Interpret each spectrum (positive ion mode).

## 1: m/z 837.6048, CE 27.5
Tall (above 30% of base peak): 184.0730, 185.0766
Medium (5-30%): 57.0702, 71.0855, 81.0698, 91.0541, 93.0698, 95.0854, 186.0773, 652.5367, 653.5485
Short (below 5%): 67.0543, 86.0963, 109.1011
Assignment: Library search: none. No confident formula. Small ions: 95.0854 C7H11+, 93.0698 C7H9+, 91.0541 C7H7+, 81.0698 C6H9+, 71.0855 C5H11+, 57.0702 C4H9+. Retention 17.3 min.

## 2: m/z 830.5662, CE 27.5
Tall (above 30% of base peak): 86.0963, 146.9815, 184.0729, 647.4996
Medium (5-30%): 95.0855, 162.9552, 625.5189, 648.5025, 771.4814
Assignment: Ion C46H82NNaO8P+, likely [M+Na]+ of C46H82NO8P; structure open. Class: Glycerophospholipids. Estimated probability 0.89. Retention 17.3 min.
Assigned peaks: 625.5189 C41H69O4+ | 146.9815 C2H5NaO4P+ | 95.0855 C7H11+ | 86.0963 C5H12N+

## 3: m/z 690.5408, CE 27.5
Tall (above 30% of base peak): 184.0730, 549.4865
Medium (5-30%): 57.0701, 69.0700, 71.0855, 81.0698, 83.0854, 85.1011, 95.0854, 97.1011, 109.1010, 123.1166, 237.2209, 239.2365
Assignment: Probably PC O-30:1, C38H76NO7P, as [M+H]+. This scan alone may not settle the call. Estimated probability 0.88. The spectrum may be mixed. Retention 17.4 min.
Assigned peaks: 549.4865 C35H65O4+ | 239.2365 C16H31O+ | 237.2209 C16H29O+ | 123.1166 C9H15+ | 109.1010 C8H13+ | 97.1011 C7H13+ | 95.0854 C7H11+ | 85.1011 C6H13+ | 83.0854 C6H11+ | 81.0698 C6H9+ | 71.0855 C5H11+ | 69.0700 C5H9+ | 57.0701 C4H9+

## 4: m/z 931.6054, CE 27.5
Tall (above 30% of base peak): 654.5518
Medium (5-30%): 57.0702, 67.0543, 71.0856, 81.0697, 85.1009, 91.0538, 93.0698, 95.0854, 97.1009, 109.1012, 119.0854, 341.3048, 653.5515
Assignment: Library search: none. No confident formula. Small ions: 119.0854 C9H11+, 109.1012 C8H13+, 97.1009 C7H13+, 95.0854 C7H11+, 93.0698 C7H9+, 91.0538 C7H7+, 85.1009 C6H13+, 81.0697 C6H9+, 71.0856 C5H11+, 67.0543 C5H7+, 57.0702 C4H9+. Retention 17.4 min.

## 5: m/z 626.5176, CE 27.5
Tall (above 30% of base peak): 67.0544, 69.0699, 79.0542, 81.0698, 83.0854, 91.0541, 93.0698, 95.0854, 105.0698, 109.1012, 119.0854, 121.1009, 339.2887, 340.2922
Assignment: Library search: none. No confident formula. Small ions: 121.1009 C9H13+, 119.0854 C9H11+, 109.1012 C8H13+, 105.0698 C8H9+, 95.0854 C7H11+, 93.0698 C7H9+, 91.0541 C7H7+, 83.0854 C6H11+, 81.0698 C6H9+, 79.0542 C6H7+, 69.0699 C5H9+, 67.0544 C5H7+. Commonly read as 91.0541 (benzyl or tropylium), though other structures fit. Retention 17.4 min.

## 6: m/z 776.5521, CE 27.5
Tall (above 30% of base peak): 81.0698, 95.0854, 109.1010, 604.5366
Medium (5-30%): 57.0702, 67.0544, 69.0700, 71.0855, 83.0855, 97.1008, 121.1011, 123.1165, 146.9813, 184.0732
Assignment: Ion formula probably C42H80O10P+. What was isolated is the M+1 isotope of that ion. Estimated probability 0.74. Retention 17.4 min.

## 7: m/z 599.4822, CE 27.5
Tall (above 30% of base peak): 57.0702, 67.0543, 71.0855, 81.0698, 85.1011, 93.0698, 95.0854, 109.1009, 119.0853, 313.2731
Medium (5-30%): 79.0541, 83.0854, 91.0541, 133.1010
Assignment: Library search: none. No confident formula. Small ions: 133.1010 C10H13+, 119.0853 C9H11+, 109.1009 C8H13+, 95.0854 C7H11+, 93.0698 C7H9+, 91.0541 C7H7+, 85.1011 C6H13+, 83.0854 C6H11+, 81.0698 C6H9+, 79.0541 C6H7+, 71.0855 C5H11+, 67.0543 C5H7+, 57.0702 C4H9+. Commonly read as 91.0541 (benzyl or tropylium), though other structures fit. The spectrum may be mixed. Retention 17.4 min.

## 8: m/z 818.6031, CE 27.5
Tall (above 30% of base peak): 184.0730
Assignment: Ion C48H85NO7P+, likely [M+H]+ of C48H84NO7P; structure open. Class: Glycerophospholipids. Estimated probability 0.89. Retention 17.5 min.

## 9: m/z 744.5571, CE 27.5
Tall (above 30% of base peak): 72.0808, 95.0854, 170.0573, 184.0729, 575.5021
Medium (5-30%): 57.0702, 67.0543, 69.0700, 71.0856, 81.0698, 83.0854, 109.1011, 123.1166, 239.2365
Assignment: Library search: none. No confident formula. Small ions: 123.1166 C9H15+, 109.1011 C8H13+, 95.0854 C7H11+, 83.0854 C6H11+, 81.0698 C6H9+, 72.0808 C4H10N+, 71.0856 C5H11+, 69.0700 C5H9+, 67.0543 C5H7+, 57.0702 C4H9+. Retention 17.5 min.

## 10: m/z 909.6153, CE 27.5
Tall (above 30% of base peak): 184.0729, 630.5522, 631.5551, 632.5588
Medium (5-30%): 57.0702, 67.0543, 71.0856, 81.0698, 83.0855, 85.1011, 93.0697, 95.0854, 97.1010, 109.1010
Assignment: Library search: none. No confident formula. Small ions: 109.1010 C8H13+, 97.1010 C7H13+, 95.0854 C7H11+, 93.0697 C7H9+, 85.1011 C6H13+, 83.0855 C6H11+, 81.0698 C6H9+, 71.0856 C5H11+, 67.0543 C5H7+, 57.0702 C4H9+. Retention 17.5 min.

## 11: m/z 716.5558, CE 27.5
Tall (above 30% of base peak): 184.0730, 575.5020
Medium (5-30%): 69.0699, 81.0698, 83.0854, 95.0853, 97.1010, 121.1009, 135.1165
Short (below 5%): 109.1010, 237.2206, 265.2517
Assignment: Ion C40H79NO7P+, likely [M+H]+ of C40H78NO7P; structure open. This scan alone may not settle the call. Estimated probability 0.86. The spectrum may be mixed. Retention 17.5 min.
Assigned peaks: 575.5020 C37H67O4+ | 265.2517 C18H33O+ | 237.2206 C16H29O+ | 135.1165 C10H15+ | 121.1009 C9H13+ | 109.1010 C8H13+ | 97.1010 C7H13+ | 95.0853 C7H11+ | 83.0854 C6H11+ | 81.0698 C6H9+ | 69.0699 C5H9+

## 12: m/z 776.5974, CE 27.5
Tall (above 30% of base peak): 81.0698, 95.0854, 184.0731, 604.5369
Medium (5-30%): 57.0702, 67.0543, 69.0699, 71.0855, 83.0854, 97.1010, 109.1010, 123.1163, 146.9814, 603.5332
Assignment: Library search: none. No confident formula. Small ions: 123.1163 C9H15+, 109.1010 C8H13+, 97.1010 C7H13+, 95.0854 C7H11+, 83.0854 C6H11+, 81.0698 C6H9+, 71.0855 C5H11+, 69.0699 C5H9+, 67.0543 C5H7+, 57.0702 C4H9+. Retention 17.6 min.

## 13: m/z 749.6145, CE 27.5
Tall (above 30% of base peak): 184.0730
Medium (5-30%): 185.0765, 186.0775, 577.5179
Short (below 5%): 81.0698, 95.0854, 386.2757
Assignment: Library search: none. Ranked ion formulas (unconfirmed): C41H86N2O7P+, score 0.38. The spectrum may be mixed. Retention 17.6 min.

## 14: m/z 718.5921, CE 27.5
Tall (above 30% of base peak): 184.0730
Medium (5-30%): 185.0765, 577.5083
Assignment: [M+H]+ of SM 35:1;O2, C40H81N2O6P. What was isolated is the M+1 isotope of that ion. Estimated probability 0.93. Retention 17.6 min.

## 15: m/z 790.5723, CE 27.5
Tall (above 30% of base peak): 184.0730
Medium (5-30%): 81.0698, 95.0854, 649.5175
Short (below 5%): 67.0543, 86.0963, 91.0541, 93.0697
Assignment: Probably PC O-38:7, C46H80NO7P, as [M+H]+. Estimated probability 0.90. The spectrum may be mixed. Retention 17.6 min.
Assigned peaks: 95.0854 C7H11+ | 93.0697 C7H9+ | 91.0541 C7H7+ | 86.0963 C5H12N+ | 81.0698 C6H9+ | 67.0543 C5H7+

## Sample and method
MS platform: Thermo Q Exactive Orbitrap
Method: positive mode
Run type: pooled QC
Sample: sample source: Heart; genotype: CHCHD10 S55L Het; treatment: Control Diet; material: Heart
Data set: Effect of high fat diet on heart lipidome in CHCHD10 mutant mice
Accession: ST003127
